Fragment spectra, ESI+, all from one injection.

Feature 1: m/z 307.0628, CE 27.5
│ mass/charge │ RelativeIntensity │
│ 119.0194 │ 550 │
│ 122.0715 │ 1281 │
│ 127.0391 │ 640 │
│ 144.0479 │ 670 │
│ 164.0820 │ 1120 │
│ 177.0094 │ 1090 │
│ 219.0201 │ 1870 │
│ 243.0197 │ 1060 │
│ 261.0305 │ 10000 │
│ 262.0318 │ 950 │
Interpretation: Fragments with one fitting formula: 127.0391 C6H7O3+, 122.0715 C6H8N3+.

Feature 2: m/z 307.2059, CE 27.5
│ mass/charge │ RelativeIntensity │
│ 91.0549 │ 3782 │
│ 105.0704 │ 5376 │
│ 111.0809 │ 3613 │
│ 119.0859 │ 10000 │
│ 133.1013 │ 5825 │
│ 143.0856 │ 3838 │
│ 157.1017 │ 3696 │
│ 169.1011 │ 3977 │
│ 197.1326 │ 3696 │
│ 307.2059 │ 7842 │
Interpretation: Fragments with one fitting formula: 169.1011 C13H13+, 157.1017 C12H13+, 143.0856 C11H11+, 133.1013 C10H13+, 119.0859 C9H11+, 111.0809 C7H11O+, 105.0704 C8H9+.

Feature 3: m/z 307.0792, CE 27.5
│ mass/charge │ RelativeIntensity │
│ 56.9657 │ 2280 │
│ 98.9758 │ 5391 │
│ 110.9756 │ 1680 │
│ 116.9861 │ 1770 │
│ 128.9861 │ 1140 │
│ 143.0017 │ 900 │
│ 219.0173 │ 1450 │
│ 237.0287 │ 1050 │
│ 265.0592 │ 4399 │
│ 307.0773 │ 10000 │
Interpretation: Likely calcium adduct ion: CaC7H20N2O7Na+.

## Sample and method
Source given for the study: Stemona japonica
Acquired on: Q Exactive
Dataset: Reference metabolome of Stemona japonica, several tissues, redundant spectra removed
